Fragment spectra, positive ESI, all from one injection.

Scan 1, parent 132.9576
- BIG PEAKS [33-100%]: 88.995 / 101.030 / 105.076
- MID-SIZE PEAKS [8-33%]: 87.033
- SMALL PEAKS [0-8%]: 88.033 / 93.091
Reads as inorganic or metal-containing ion. A better scan would help confirm this. Eluted at 642 s.

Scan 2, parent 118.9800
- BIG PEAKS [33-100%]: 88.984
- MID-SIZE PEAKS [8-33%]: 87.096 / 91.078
Reads as inorganic or metal-containing ion. A better scan would help confirm this. Eluted at 648 s.

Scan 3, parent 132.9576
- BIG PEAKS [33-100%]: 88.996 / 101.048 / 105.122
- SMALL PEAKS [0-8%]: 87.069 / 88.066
Reads as inorganic or metal-containing ion. A better scan would help confirm this. Eluted at 646 s.

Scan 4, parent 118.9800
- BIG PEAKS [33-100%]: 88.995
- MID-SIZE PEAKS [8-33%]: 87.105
Reads as inorganic or metal-containing ion. A better scan would help confirm this. Eluted at 649 s.

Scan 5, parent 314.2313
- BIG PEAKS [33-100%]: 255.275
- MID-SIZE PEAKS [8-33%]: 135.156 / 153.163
Tentative composition C17H32NO4+. A better scan would help confirm this. Much of the strong signal is not assigned to this ion. Eluted at 642 s.

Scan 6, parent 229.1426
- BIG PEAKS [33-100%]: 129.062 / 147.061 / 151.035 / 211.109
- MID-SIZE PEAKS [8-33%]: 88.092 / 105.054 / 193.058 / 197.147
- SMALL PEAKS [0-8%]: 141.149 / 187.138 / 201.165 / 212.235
Tentative composition C12H21O4+. A better scan would help confirm this. Much of the strong signal is not assigned to this ion. Eluted at 640 s.

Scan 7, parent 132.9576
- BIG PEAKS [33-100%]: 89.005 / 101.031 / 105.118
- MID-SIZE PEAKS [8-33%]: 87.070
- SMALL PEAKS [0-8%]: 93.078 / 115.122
Reads as inorganic or metal-containing ion. A better scan would help confirm this. Eluted at 645 s.

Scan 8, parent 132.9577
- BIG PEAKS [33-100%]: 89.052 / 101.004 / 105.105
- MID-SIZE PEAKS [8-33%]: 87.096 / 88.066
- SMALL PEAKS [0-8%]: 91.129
Reads as inorganic or metal-containing ion. A better scan would help confirm this. Eluted at 638 s.

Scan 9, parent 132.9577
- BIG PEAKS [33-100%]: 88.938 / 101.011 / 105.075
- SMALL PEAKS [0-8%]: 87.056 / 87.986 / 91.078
Reads as inorganic or metal-containing ion. A better scan would help confirm this. Eluted at 648 s.

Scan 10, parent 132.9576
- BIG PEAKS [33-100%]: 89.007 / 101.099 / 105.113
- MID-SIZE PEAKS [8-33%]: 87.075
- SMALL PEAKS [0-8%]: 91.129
Reads as inorganic or metal-containing ion. A better scan would help confirm this. Eluted at 649 s.

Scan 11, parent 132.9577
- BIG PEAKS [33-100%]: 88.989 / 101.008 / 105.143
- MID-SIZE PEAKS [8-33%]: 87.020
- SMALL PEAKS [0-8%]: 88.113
Reads as inorganic or metal-containing ion. A better scan would help confirm this. Eluted at 639 s.

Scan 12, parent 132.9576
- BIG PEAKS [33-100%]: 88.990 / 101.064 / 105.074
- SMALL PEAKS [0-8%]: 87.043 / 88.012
Reads as inorganic or metal-containing ion. A better scan would help confirm this. Eluted at 640 s.

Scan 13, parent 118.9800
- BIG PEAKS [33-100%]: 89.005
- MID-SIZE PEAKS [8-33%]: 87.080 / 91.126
Reads as inorganic or metal-containing ion. A better scan would help confirm this. Eluted at 646 s.

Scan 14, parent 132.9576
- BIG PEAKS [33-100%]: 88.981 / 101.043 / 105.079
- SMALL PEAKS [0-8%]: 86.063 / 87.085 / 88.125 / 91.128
Reads as inorganic or metal-containing ion. A better scan would help confirm this. Eluted at 644 s.

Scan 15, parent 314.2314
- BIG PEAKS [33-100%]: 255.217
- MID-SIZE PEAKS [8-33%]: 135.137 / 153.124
Tentative composition C17H32NO4+. A better scan would help confirm this. Eluted at 648 s.

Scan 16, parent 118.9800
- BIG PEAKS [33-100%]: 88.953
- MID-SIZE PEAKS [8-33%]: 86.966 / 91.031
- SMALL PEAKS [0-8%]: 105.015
Reads as inorganic or metal-containing ion. A better scan would help confirm this. Eluted at 647 s.

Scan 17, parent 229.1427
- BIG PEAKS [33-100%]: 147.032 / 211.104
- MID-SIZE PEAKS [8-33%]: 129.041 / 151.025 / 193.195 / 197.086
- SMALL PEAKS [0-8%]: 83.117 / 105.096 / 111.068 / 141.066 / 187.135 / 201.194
Tentative composition C12H21O4+. A better scan would help confirm this. Much of the strong signal is not assigned to this ion. Eluted at 648 s.

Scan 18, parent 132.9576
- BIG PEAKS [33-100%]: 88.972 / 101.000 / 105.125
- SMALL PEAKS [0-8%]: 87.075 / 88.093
Reads as inorganic or metal-containing ion. A better scan would help confirm this. Eluted at 643 s.

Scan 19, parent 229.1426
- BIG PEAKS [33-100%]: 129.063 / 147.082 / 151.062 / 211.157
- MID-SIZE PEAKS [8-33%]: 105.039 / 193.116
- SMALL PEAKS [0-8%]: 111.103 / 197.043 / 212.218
Tentative composition C12H21O4+. A better scan would help confirm this. Much of the strong signal is not assigned to this ion. Eluted at 639 s.

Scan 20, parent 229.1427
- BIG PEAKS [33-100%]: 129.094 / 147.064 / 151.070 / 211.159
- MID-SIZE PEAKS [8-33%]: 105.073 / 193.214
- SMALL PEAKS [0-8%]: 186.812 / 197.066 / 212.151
Ion formula C12H21O4+; adduct and structure open. A better scan would help confirm this. Much of the strong signal is not assigned to this ion. Eluted at 638 s.

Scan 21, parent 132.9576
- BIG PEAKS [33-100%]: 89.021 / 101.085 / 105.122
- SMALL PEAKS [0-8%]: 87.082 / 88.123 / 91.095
Reads as inorganic or metal-containing ion. A better scan would help confirm this. Eluted at 637 s.

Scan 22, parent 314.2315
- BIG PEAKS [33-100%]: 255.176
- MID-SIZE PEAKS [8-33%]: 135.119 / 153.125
Tentative composition C17H32NO4+. A better scan would help confirm this. Much of the strong signal is not assigned to this ion. Eluted at 640 s.

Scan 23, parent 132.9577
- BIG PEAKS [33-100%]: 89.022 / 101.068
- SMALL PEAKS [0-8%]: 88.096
Reads as inorganic or metal-containing ion. A better scan would help confirm this. Eluted at 647 s.

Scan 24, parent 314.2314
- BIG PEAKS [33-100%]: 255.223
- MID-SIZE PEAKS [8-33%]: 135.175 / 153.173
Tentative composition C17H32NO4+. A better scan would help confirm this. Much of the strong signal is not assigned to this ion. Eluted at 641 s.

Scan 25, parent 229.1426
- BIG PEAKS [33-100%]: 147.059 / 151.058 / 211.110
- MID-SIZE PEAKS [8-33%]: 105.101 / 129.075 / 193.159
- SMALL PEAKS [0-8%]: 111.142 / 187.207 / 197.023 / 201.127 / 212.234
Ion formula C12H21O4+; adduct and structure open. A better scan would help confirm this. Much of the strong signal is not assigned to this ion. Eluted at 639 s.

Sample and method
Sample origin: Homo sapiens
Mass spectrometer: LTQ Orbitrap Velos (Thermo Scientific)
Study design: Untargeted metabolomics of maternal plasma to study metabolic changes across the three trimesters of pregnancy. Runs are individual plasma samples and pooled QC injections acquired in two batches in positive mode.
Material: maternal plasma
Title: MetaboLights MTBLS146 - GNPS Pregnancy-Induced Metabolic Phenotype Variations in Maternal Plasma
Tags: Homo sapiens
Accession: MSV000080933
